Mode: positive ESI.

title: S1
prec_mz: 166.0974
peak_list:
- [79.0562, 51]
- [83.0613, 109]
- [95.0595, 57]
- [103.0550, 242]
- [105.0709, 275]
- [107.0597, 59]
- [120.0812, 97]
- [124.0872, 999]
Tentative composition C8H12N3O+. Retention time: 552 s.
Peaks:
  124.0872: C6H10N3+ (loss of C2H2O)
  107.0597: C6H7N2+ (loss of C2H5NO)
  83.0613: C4H7N2+ (loss of C4H5NO)

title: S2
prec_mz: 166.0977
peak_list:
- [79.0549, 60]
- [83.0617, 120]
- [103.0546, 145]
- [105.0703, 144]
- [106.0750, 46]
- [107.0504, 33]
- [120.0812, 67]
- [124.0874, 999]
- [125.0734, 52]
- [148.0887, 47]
Tentative composition C8H12N3O+. Retention time: 584 s.
Peaks:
  124.0874: C6H10N3+ (loss of C2H2O)
  79.0549: C6H7+ (loss of C2H5N3O)

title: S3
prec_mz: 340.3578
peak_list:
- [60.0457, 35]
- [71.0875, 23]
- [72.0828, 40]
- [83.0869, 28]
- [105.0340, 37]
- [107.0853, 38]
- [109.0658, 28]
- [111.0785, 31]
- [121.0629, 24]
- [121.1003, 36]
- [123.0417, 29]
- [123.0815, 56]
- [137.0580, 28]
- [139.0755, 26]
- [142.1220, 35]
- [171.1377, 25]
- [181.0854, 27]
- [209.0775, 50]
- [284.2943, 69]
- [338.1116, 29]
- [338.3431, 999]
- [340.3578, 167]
Tentative composition C22H46NO+. The call may need more than this one scan. Retention time: 579 s.

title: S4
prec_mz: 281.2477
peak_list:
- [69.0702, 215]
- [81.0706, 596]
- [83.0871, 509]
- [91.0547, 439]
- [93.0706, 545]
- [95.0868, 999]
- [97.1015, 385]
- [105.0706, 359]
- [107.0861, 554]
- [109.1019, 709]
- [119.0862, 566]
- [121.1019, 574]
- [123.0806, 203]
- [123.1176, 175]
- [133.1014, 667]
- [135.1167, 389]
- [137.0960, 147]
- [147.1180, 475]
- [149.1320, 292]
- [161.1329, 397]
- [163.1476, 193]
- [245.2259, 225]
Composition C18H33O2+; not identified further. Likely class: Fatty Acyls. Retention time: 481 s.
Peaks:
  245.2259: C18H29+ (loss of 2 H2O)
  163.1476: C12H19+
  149.1320: C11H17+
  147.1180: C11H15+
  137.0960: C9H13O+
  135.1167: C10H15+
  133.1014: C10H13+
  123.1176: C9H15+
  123.0806: C8H11O+
  121.1019: C9H13+
  119.0862: C9H11+
  109.1019: C8H13+
  107.0861: C8H11+
  105.0706: C8H9+
  97.1015: C7H13+
  93.0706: C7H9+
  91.0547: C7H7+
  81.0706: C6H9+
  69.0702: C5H9+

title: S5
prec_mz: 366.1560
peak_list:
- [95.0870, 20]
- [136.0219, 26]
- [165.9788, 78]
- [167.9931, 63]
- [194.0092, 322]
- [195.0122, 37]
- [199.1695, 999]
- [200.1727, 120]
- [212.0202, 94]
C19H28NO2S2+; most likely C19H27NO2S2 as [M+H]+. No structure assigned. Retention time: 517 s.
Chance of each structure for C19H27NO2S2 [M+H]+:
  CCCCCCCCCC(=O)OCCSc1nc2ccccc2s1 (in silico): 0.22
  something else: 0.78
Peaks:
  212.0202: C9H10NOS2+
  199.1695: C12H23O2+
  194.0092: C9H8NS2+
  167.9931: C7H6NS2+
  165.9788: C7H4NS2+

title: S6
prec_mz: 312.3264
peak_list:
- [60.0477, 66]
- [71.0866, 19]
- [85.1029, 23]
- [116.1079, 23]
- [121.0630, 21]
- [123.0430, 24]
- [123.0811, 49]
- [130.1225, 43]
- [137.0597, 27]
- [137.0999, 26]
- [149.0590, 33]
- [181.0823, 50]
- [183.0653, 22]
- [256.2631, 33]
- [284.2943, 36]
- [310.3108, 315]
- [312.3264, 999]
C20H42NO+; most likely C20H41NO as [M+H]+. No structure assigned. Retention time: 536 s.

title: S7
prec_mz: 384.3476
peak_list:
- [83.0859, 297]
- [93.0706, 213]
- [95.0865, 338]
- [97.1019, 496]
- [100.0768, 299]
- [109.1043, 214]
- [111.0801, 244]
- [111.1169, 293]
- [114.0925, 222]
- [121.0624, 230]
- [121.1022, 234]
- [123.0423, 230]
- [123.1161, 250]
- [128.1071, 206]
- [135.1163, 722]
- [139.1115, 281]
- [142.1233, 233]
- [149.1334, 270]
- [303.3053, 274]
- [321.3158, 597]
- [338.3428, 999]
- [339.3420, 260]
C23H46NO3+; most likely C23H45NO3 as [M+H]+. No structure assigned. Retention time: 510 s.
Chance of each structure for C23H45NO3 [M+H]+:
  23-amino-23-oxotricosanoic acid, NC(=O)CCCCCCCCCCCCCCCCCCCCCC(=O)O: 0.14
  something else: 0.86
Peaks:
  338.3428: C22H44NO+ (loss of CH2O2)
  321.3158: C22H41O+ (loss of CH5NO2)
  303.3053: C22H39+ (loss of CH7NO3)
  149.1334: C11H17+
  142.1233: C8H16NO+
  139.1115: C9H15O+
  135.1163: C10H15+
  128.1071: C7H14NO+
  123.1161: C9H15+
  121.1022: C9H13+
  114.0925: C6H12NO+
  111.1169: C8H15+
  111.0801: C7H11O+
  100.0768: C5H10NO+
  97.1019: C7H13+
  95.0865: C7H11+
  93.0706: C7H9+
  83.0859: C6H11+

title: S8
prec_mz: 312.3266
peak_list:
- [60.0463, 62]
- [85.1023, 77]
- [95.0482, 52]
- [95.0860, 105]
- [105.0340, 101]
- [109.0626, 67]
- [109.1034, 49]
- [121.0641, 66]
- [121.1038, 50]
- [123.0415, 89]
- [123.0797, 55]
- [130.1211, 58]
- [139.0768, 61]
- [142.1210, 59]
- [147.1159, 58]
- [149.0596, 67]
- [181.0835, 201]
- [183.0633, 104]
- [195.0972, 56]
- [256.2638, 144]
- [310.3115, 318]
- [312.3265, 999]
Tentative composition C20H42NO+. This scan alone may not settle the call. Retention time: 601 s.

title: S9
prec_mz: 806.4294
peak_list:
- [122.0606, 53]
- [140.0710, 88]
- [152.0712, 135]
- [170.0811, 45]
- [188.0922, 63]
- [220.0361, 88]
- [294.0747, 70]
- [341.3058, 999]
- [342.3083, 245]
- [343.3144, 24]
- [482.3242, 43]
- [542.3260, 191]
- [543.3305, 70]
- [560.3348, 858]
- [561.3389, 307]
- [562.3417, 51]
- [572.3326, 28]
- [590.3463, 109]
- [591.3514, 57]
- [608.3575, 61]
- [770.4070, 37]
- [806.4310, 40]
Low-mass fragments fit 152.0712 C8H10NO2+, 140.0710 C7H10NO2+, 122.0606 C7H8NO+. Retention time: 398 s.

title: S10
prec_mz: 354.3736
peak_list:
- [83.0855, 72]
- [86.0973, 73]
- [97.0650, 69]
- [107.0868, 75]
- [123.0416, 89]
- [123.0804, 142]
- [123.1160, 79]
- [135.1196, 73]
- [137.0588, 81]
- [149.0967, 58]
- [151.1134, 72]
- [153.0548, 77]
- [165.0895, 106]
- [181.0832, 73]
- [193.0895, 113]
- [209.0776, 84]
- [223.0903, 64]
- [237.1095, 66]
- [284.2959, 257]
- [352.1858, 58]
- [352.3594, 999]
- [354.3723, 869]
Tentative composition C23H48NO+. Retention time: 600 s.

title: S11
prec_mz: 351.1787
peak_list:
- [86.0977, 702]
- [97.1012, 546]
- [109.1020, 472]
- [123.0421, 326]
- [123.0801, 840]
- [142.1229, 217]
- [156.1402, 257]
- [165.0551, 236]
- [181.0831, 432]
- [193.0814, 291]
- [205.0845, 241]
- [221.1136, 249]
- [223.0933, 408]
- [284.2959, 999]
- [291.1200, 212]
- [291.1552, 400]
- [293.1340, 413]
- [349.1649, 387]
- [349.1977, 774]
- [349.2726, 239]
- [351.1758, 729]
Low-mass fragments fit 142.1229 C8H16NO+, 97.1012 C7H13+. Retention time: 587 s.

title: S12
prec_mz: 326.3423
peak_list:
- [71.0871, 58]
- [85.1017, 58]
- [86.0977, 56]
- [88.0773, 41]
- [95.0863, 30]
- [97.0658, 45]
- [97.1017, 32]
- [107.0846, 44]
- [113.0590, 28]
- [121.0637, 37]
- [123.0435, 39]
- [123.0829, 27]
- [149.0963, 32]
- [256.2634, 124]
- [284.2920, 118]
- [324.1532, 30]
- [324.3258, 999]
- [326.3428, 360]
Tentative composition C21H44NO+. Retention time: 552 s.

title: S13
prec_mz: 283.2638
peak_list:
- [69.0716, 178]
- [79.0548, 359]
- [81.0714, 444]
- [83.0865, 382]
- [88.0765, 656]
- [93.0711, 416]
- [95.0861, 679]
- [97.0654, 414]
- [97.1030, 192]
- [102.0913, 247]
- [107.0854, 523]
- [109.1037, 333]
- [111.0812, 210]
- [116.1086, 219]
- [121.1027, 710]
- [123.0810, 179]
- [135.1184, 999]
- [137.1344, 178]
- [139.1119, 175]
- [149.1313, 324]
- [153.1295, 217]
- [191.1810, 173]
Composition C18H35O2+; not identified further. This scan alone may not settle the call. Much of the strong signal is not assigned to this ion. Retention time: 509 s.

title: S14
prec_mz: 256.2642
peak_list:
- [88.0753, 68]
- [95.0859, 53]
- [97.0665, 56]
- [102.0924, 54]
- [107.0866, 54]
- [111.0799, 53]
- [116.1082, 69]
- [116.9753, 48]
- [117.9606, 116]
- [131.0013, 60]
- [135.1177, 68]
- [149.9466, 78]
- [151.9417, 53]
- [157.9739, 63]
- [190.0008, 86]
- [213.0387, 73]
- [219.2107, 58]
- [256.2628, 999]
Composition C16H34NO+; not identified further. This scan alone may not settle the call. Retention time: 468 s.

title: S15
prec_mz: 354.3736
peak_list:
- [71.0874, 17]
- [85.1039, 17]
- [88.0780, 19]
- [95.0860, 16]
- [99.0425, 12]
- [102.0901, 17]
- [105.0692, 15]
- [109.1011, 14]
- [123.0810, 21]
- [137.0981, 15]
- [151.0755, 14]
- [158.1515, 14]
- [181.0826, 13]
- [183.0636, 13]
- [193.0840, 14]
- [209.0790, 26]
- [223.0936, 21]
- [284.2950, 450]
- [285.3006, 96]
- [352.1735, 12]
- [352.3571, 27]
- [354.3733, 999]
C23H48NO+; most likely C23H47NO as [M+H]+. No structure assigned. This scan alone may not settle the call. Retention time: 569 s.
Peaks:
  354.3733: C23H48NO+ precursor
  284.2950: C18H38NO+ (loss of C5H10)

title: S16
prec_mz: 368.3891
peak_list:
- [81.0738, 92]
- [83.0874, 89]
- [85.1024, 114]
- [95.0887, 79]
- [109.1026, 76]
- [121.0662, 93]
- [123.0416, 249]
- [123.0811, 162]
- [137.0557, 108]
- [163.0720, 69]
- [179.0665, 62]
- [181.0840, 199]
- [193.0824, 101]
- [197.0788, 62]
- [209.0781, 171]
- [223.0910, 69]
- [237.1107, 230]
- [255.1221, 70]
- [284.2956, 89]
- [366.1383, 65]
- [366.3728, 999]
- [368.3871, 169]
Low-mass fragments fit 123.0811 C8H11O+. Tentative formulas, best first: C24H50NO+ (23% of fragment height). Retention time: 600 s.

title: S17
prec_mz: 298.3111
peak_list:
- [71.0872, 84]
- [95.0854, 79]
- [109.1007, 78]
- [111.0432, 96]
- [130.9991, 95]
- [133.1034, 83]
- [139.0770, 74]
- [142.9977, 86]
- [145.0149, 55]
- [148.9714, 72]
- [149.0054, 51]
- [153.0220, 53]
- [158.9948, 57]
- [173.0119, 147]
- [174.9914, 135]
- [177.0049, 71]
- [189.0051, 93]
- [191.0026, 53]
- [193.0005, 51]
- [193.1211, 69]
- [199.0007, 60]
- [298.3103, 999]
Tentative composition C19H40NO+. This scan alone may not settle the call. Retention time: 588 s.

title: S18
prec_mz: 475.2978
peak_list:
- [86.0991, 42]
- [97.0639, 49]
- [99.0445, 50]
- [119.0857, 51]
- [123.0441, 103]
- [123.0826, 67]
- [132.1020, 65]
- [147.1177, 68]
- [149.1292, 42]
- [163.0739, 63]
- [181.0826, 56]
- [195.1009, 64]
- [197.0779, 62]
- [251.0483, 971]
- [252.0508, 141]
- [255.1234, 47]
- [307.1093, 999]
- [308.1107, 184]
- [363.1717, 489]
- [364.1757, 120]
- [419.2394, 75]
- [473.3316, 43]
C28H44O4P+; most likely C28H43O4P as [M+H]+. No structure assigned. Retention time: 492 s.

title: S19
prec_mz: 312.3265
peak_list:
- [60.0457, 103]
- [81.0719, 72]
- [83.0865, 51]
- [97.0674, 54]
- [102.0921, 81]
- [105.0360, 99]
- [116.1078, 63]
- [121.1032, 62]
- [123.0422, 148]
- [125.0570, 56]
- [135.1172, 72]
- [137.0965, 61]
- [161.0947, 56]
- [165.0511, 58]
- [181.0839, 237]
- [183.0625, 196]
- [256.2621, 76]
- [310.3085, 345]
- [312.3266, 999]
Tentative composition C20H42NO+. This scan alone may not settle the call. Retention time: 572 s.

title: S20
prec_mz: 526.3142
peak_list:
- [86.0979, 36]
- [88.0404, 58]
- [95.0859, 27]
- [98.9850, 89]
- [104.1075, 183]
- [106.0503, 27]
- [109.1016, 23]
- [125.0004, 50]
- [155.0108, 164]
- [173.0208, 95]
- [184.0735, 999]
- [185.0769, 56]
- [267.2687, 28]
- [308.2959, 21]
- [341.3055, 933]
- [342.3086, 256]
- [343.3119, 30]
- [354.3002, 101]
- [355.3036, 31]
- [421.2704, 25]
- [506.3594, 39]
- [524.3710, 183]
A weak lead: LPS 18:0, C24H48NO9P, [M+H]+. Retention time: 425 s.
Peaks:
  354.3002: C21H40NO3+
  341.3055: C21H41O3+
  184.0735: C5H15NO4P+
  173.0208: C3H10O6P+
  155.0108: C3H8O5P+
  125.0004: C2H6O4P+
  104.1075: C5H14NO+
  98.9850: H4O4P+
  88.0404: C3H6NO2+

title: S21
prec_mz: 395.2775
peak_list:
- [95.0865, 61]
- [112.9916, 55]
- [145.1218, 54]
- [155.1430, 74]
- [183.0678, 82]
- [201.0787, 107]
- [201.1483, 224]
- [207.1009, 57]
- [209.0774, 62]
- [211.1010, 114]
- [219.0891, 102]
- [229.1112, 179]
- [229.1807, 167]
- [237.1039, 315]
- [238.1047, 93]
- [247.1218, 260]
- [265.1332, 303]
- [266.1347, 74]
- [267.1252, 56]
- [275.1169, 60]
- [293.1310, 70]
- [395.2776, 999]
Low-mass fragments fit 155.1430 C10H19O+. Retention time: 497 s.

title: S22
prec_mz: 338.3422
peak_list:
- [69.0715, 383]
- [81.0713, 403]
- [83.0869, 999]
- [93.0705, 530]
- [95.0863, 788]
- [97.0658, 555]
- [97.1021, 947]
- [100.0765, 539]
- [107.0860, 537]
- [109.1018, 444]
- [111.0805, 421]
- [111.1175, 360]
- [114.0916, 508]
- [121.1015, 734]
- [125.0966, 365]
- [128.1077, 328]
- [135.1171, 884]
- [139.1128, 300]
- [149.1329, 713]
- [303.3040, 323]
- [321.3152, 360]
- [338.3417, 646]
Composition C22H44NO+; not identified further. Retention time: 551 s.
Peaks:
  338.3417: C22H44NO+ precursor
  321.3152: C22H41O+ (loss of NH3)
  149.1329: C11H17+
  139.1128: C9H15O+
  135.1171: C10H15+
  128.1077: C7H14NO+
  125.0966: C8H13O+
  121.1015: C9H13+
  114.0916: C6H12NO+
  111.1175: C8H15+
  111.0805: C7H11O+
  109.1018: C8H13+
  107.0860: C8H11+
  100.0765: C5H10NO+
  97.1021: C7H13+
  97.0658: C6H9O+
  95.0863: C7H11+
  93.0705: C7H9+

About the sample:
Organism or sample type: Homo sapiens
Mass spectrometer: maXis
Clinical group: preterm infant
Method: C18 RP-UHPLC, positive mode, Bruker maXis
Material: milk feed
Data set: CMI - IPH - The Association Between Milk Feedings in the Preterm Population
